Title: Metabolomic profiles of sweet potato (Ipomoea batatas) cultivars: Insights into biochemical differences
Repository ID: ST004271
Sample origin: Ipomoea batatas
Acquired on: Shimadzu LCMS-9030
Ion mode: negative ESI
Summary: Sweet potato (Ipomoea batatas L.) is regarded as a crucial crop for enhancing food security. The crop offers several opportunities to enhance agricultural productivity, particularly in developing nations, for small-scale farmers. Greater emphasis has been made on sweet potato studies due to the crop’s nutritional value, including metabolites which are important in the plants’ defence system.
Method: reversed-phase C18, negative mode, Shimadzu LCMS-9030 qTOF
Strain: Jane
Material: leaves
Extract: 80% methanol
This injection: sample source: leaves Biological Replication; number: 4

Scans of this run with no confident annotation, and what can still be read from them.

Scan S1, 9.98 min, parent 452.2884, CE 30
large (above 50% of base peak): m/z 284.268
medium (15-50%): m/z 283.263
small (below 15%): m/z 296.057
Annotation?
Ion formula probably C22H44O7P-. The selected precursor is its M+1 isotope peak.

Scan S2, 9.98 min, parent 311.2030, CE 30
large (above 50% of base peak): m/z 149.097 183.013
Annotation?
Ion C21H27O2-, likely [M-H]- of C21H28O2; structure open. (p = 0.78).
Fragment ions: 149.097 C10H13O-
Possible structures for C21H28O2 [M-H]- (probability): 0.10 2-[(3,5-diethyl-2-hydroxyphenyl)methyl]-4,6-diethylphenol, CCc1cc(CC)c(O)c(Cc2cc(CC)cc(CC)c2O)c1; 0.07 Cc1cc(Cc2cc(C)c(C(C)C)cc2O)c(O)cc1C(C)C; 0.06 2-tert-butyl-6-[(3-tert-butyl-2-hydroxyphenyl)methyl]phenol, CC(C)(C)c1cccc(Cc2cccc(C(C)(C)C)c2O)c1O; 0.06 4-tert-butyl-2-[(5-tert-butyl-2-hydroxyphenyl)methyl]phenol, CC(C)(C)c1ccc(O)c(Cc2cc(C(C)(C)C)ccc2O)c1; 0.71 something else

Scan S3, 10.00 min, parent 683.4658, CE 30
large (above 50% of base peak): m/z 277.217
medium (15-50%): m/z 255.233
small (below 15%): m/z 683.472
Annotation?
Ion C38H68O8P-, likely [M-H]- of C38H69O8P; structure open. (p = 0.98).
Fragment ions: 255.233 C16H31O2-; 277.217 C18H29O2-; 683.472 C38H68O8P- (precursor)
Possible structures for C38H69O8P [M-H]- (probability): 0.28 CCC=CCC=CCC=CCCCCCCCC(=O)OC(COC(=O)CCCCCCCCCCCCCCC)COP(=O)(O)OC; 0.04 CCC=CCC=CCC=CCCCCCCCC(=O)OCC(COP(=O)(O)OC)OC(=O)CCCCCCCCCCCCCCC (in silico); 0.68 something else

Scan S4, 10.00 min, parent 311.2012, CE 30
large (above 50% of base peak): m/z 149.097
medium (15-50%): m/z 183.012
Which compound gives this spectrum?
Ion C21H27O2-, likely [M-H]- of C21H28O2; structure open. (p = 0.78).
Fragment ions: 149.097 C10H13O-
Possible structures for C21H28O2 [M-H]- (probability): 0.10 2-[(3,5-diethyl-2-hydroxyphenyl)methyl]-4,6-diethylphenol, CCc1cc(CC)c(O)c(Cc2cc(CC)cc(CC)c2O)c1; 0.07 Cc1cc(Cc2cc(C)c(C(C)C)cc2O)c(O)cc1C(C)C; 0.06 2-tert-butyl-6-[(3-tert-butyl-2-hydroxyphenyl)methyl]phenol, CC(C)(C)c1cccc(Cc2cccc(C(C)(C)C)c2O)c1O; 0.06 4-tert-butyl-2-[(5-tert-butyl-2-hydroxyphenyl)methyl]phenol, CC(C)(C)c1ccc(O)c(Cc2cc(C(C)(C)C)ccc2O)c1; 0.71 something else

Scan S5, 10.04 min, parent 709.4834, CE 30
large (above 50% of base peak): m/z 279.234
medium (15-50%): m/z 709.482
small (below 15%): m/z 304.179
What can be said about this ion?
Composition C40H70O8P-; not identified further. This scan alone may not settle the call.

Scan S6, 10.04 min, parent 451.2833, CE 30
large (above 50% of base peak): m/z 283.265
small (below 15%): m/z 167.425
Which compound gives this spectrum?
[M-H]- of C22H45O7P; a weak lead is CCCCCCCCCCCCCCCCCC(=O)OCC(O)COP(=O)(O)OC or something close to it. This scan alone may not settle the call. (p = 0.63).
Fragment ions: 283.265 C18H35O2-
Possible structures for C22H45O7P [M-H]- (probability): 0.63 CCCCCCCCCCCCCCCCCC(=O)OCC(O)COP(=O)(O)OC; 0.03 (2-methoxy-3-phosphonooxypropyl) octadecanoate, CCCCCCCCCCCCCCCCCC(=O)OCC(COP(=O)(O)O)OC; 0.34 something else

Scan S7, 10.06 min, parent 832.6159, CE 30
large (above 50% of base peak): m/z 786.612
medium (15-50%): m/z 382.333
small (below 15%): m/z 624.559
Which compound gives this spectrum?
Ion formula probably C45H86NO12-.

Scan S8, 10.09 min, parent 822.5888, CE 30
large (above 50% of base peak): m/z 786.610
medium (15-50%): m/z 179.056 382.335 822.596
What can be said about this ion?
A weak lead: HexCer 38:1;O4, C44H85NO10, [M+Cl]-. This ion alone may not settle the call. (p = 0.65).
Fragment ions: 179.056 C6H11O6-; 786.610 C44H84NO10- (loss of HCl)

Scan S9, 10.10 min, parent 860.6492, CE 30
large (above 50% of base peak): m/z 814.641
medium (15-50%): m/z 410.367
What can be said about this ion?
Composition C47H90NO12-; not identified further. (p = 1.00).
Fragment ions: 814.641 C46H88NO10- (loss of CH2O2)

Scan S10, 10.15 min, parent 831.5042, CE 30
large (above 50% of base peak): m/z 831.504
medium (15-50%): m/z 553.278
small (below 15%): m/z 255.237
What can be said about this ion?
Likely the lipid PI 34:3 (C43H77O13P, [M-H]-). This scan alone may not settle the call. (p = 0.89).
Fragment ions: 553.278 C25H46O11P-; 831.504 C43H76O13P- (precursor)

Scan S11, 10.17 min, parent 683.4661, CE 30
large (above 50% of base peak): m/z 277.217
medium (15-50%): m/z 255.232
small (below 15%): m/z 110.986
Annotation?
[M-H]- of C38H69O8P; probably CCC=CCC=CCC=CCCCCCCCC(=O)OC(COC(=O)CCCCCCCCCCCCCCC)COP(=O)(O)OC or a near isomer. (p = 0.81).
Fragment ions: 110.986 CH4O4P-; 255.232 C16H31O2-; 277.217 C18H29O2-
Possible structures for C38H69O8P [M-H]- (probability): 0.26 CCC=CCC=CCC=CCCCCCCCC(=O)OC(COC(=O)CCCCCCCCCCCCCCC)COP(=O)(O)OC; 0.74 something else

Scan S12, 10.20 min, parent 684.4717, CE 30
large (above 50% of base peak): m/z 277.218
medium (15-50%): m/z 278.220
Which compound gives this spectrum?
Composition C38H68O8P-; not identified further. The selected precursor is its M+1 isotope peak.

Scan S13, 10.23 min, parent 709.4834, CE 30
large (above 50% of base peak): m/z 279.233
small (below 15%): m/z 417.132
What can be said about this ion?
[M-H]- of C40H71O8P; probably CCCCCC=CCC=CCCCCCCCC(=O)OCC(COP(=O)(O)OC)OC(=O)CCCCCCCC=CCC=CCCCCC or a near isomer. This scan alone may not settle the call. (p = 0.76).
Fragment ions: 279.233 C18H31O2-
Possible structures for C40H71O8P [M-H]- (probability): 0.22 CCCCCC=CCC=CCCCCCCCC(=O)OCC(COP(=O)(O)OC)OC(=O)CCCCCCCC=CCC=CCCCCC; 0.08 CCCCC=CCC=CCCCCCCCC(=O)OCC(COP(=O)(O)OCC)OC(=O)CCCCCCCC=CCC=CCCCCC; 0.04 CCCC=CCC=CCCCCCCCC(=O)OCC(COP(=O)(O)OCCC)OC(=O)CCCCCCCC=CCC=CCCCCC; 0.66 something else

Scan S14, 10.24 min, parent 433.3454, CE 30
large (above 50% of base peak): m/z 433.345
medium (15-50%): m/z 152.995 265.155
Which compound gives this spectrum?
Ion formula probably C24H50O4P-. This scan alone may not settle the call.

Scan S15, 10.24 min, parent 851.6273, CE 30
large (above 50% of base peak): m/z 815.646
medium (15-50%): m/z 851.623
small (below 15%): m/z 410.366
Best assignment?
A weak lead: HexCer 40:1;O4, C46H89NO10, [M+Cl]-. The selected precursor is its M+1 isotope peak. (p = 0.63)
